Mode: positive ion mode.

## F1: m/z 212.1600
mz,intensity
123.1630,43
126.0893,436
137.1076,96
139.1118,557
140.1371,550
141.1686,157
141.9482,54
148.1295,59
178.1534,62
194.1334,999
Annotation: Unknown. Eluted at 5100 s.

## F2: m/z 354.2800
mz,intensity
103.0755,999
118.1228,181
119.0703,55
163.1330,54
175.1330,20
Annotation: Small ions: 163.1330 C8H19O3+, 119.0703 C5H11O3+, 118.1228 C6H16NO+, 103.0755 C5H11O2+. Eluted at 5160 s.

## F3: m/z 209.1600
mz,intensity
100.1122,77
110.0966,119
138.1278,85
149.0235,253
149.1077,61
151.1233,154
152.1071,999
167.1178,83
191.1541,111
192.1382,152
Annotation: Unknown. Eluted at 5114 s.

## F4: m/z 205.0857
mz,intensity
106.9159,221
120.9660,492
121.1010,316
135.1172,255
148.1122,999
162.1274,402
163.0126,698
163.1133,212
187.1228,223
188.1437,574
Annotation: Not annotated. Eluted at 5063 s.

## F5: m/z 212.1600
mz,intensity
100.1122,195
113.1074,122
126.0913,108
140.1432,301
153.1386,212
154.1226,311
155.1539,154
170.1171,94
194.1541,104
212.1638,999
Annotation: Unknown. Eluted at 5165 s.

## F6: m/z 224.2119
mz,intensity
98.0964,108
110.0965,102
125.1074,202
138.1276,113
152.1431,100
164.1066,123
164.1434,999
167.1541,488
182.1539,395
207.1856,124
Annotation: Likely formula C13H25N3 ([M+H]+, ion C13H26N3+). Eluted at 5092 s.
Fragment ions: 98.0964 = C6H12N+ | 110.0965 = C7H12N+ | 125.1074 = C7H13N2+ | 138.1276 = C9H16N+ | 152.1431 = C10H18N+ | 164.1434 = C11H18N+ | 167.1541 = C10H19N2+ | 207.1856 = C13H23N2+
Chance of each structure for C13H25N3 [M+H]+: CC(C)C1N2CC3(C)CN1CC(C)(C2)C3N: 0.11 | something else: 0.89

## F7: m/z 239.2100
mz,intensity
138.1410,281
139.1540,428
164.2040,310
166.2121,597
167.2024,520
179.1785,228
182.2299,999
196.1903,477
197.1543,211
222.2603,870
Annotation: Ion formula C14H27N2O+; adduct and structure open. This scan alone may not settle the call. Some main peaks are unassigned, so the spectrum may be mixed. Eluted at 5067 s.

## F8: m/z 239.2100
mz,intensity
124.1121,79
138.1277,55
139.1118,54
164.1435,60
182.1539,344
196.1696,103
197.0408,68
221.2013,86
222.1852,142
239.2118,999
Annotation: Likely formula C14H26N2O ([M+H]+, ion C14H27N2O+). Eluted at 5129 s.
Fragment ions: 124.1121 = C8H14N+ | 138.1277 = C9H16N+ | 139.1118 = C9H15O+ | 164.1435 = C11H18N+ | 182.1539 = C11H20NO+ | 196.1696 = C12H22NO+ | 221.2013 = C14H25N2+ | 222.1852 = C14H24NO+ | 239.2118 = C14H27N2O+ precursor

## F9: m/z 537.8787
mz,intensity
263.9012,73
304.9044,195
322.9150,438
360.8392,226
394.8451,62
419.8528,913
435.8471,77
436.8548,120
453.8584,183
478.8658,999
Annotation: Likely inorganic or metal-containing ion. Eluted at 5130 s.

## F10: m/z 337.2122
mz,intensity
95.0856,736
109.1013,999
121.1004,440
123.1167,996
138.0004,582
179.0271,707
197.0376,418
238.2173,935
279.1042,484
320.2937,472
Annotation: Small ions: 123.1167 C9H15+, 121.1004 C9H13+, 109.1013 C8H13+, 95.0856 C7H11+. Eluted at 5108 s.

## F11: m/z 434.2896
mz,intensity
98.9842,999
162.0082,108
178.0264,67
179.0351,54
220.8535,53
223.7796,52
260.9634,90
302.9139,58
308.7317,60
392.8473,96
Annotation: Tentative composition C25H40NO5+. This scan alone may not settle the call. Some main peaks are unassigned, so the spectrum may be mixed. Eluted at 5163 s.

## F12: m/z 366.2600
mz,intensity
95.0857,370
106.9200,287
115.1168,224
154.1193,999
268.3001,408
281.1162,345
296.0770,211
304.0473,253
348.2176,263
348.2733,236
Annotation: Small ions: 95.0857 C7H11+. Eluted at 5145 s.

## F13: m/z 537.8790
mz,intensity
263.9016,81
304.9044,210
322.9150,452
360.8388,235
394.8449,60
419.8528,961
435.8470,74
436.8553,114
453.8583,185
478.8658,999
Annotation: Likely inorganic or metal-containing ion. Eluted at 5067 s.

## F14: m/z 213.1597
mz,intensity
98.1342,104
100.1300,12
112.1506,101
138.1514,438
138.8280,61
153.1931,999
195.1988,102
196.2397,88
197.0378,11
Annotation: Tentative composition C11H21N2O2+. This scan alone may not settle the call. Some main peaks are unassigned, so the spectrum may be mixed. Eluted at 5033 s.

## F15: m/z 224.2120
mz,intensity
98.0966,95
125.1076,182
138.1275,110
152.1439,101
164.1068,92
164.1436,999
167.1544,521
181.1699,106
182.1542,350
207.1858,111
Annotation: Likely formula C13H25N3 ([M+H]+, ion C13H26N3+). Eluted at 5029 s.
Fragment ions: 98.0966 = C6H12N+ | 125.1076 = C7H13N2+ | 138.1275 = C9H16N+ | 152.1439 = C10H18N+ | 164.1436 = C11H18N+ | 167.1544 = C10H19N2+ | 181.1699 = C11H21N2+ | 207.1858 = C13H23N2+
Chance of each structure for C13H25N3 [M+H]+: CC(C)C1N2CC3(C)CN1CC(C)(C2)C3N: 0.11 | something else: 0.89

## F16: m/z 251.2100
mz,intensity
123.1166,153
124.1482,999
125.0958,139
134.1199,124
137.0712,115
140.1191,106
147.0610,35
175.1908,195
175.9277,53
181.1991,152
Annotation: Small ions: 123.1166 C9H15+. Eluted at 5114 s.

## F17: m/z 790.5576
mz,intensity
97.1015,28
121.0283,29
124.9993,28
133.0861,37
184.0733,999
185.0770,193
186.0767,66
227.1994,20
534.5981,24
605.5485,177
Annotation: Likely formula C42H80NO10P ([M+H]+, ion C42H81NO10P+). Class: Glycerophospholipids. Eluted at 5147 s.
Fragment ions: 184.0733 = C5H15NO4P+ | 605.5485 = C39H73O4+

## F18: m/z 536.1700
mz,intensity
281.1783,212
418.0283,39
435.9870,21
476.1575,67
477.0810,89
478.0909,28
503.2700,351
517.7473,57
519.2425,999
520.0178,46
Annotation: Likely siloxane background ion. This scan alone may not settle the call. Eluted at 5035 s.

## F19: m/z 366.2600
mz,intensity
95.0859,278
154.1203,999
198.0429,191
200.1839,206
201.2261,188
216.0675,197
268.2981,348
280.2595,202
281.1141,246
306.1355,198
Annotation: Mass differences fit C3H2O3 to 280.2595. Small ions: 95.0859 C7H11+. Eluted at 5081 s.

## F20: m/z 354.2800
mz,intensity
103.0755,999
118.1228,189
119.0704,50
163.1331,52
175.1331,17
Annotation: Small ions: 163.1331 C8H19O3+, 118.1228 C6H16NO+, 103.0755 C5H11O2+. Eluted at 5033 s.

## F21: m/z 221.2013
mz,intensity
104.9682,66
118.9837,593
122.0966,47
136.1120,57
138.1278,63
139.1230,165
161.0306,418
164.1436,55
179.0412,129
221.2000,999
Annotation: Tentative composition C14H25N2+. This ion alone may not settle the call. Eluted at 5157 s.

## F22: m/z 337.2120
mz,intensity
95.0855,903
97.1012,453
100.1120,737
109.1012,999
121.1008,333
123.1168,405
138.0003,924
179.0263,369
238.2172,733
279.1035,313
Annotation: Small ions: 123.1168 C9H15+, 121.1008 C9H13+, 109.1012 C8H13+, 100.1120 C6H14N+, 97.1012 C7H13+, 95.0855 C7H11+. Eluted at 5170 s.

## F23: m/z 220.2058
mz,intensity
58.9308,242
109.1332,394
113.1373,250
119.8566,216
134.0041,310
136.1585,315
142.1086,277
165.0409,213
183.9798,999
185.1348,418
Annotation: Unassigned. Eluted at 5095 s.

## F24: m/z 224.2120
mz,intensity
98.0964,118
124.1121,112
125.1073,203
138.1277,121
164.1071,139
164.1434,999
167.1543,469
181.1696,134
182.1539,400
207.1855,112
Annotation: Likely formula C13H25N3 ([M+H]+, ion C13H26N3+). Eluted at 5155 s.
Fragment ions: 98.0964 = C6H12N+ | 124.1121 = C8H14N+ | 125.1073 = C7H13N2+ | 138.1277 = C9H16N+ | 164.1434 = C11H18N+ | 167.1543 = C10H19N2+ | 181.1696 = C11H21N2+ | 207.1855 = C13H23N2+
Chance of each structure for C13H25N3 [M+H]+: CC(C)C1N2CC3(C)CN1CC(C)(C2)C3N: 0.11 | something else: 0.89

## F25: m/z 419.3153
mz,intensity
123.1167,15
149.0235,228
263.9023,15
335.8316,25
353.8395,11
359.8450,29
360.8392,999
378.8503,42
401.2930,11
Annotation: Likely formula C26H42O4 ([M+H]+, ion C26H43O4+). Some main peaks are unassigned, so the spectrum may be mixed. Eluted at 5048 s.

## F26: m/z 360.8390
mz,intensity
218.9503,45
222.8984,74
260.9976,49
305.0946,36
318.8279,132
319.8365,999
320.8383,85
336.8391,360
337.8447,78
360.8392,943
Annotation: Likely inorganic or metal-containing ion. Eluted at 5142 s.

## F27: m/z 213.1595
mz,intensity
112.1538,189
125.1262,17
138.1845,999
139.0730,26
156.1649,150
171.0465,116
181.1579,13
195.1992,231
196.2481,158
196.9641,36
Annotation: Ion formula C11H21N2O2+; adduct and structure open. This scan alone may not settle the call. Some main peaks are unassigned, so the spectrum may be mixed. Eluted at 5160 s.

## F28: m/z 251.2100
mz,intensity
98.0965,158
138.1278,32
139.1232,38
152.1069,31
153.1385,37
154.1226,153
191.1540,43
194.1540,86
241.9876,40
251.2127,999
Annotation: Ranked ion formulas (unconfirmed): C15H27N2O+ (score 0.60, explains 81%). The first would be C15H26N2O as [M+H]+. If C15H27N2O+: fragment formulas: 194.1540 C12H20NO+, 191.1540 C12H19N2+, 154.1226 C9H16NO+, 153.1385 C9H17N2+, 152.1069 C9H14NO+, 139.1232 C8H15N2+, 138.1278 C9H16N+, 98.0965 C6H12N+. Eluted at 5051 s.

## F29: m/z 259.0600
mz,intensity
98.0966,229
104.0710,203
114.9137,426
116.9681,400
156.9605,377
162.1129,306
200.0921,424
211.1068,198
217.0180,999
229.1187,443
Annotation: Small ions: 104.0710 C4H10NO2+, 98.0966 C6H12N+. Eluted at 5029 s.

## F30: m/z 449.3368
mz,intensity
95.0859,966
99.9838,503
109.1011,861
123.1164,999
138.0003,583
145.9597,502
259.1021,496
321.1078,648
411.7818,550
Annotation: Tentative composition C26H45N2O4+. Eluted at 5117 s.

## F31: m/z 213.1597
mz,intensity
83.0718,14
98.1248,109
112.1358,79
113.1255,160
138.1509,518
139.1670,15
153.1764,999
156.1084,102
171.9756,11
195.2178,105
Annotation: Tentative composition C11H21N2O2+. This scan alone may not settle the call. Some main peaks are unassigned, so the spectrum may be mixed. Eluted at 5096 s.

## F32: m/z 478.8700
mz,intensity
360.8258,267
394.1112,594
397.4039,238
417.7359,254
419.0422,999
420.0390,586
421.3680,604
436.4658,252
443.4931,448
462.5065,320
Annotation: Likely inorganic or metal-containing ion. This scan alone may not settle the call. Eluted at 5108 s.

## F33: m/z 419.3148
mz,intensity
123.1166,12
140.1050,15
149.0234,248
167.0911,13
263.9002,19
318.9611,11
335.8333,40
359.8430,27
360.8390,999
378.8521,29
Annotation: Likely formula C26H42O4 ([M+H]+, ion C26H43O4+). Some main peaks are unassigned, so the spectrum may be mixed. Eluted at 5111 s.

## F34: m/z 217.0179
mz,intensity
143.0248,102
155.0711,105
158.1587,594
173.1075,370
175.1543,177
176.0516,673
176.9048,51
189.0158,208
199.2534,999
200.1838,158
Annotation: No confident match or formula. Eluted at 5134 s.

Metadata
Source: Homo sapiens
Acquired on: LTQ Orbitrap Velos
Run details: time: 12 h; material: primary human airway epithelial cells; treatment: icMERS-CoV infection; method: lipidomics LC-MS/MS positive mode, HSS T3 column, LTQ Orbitrap Velos
Data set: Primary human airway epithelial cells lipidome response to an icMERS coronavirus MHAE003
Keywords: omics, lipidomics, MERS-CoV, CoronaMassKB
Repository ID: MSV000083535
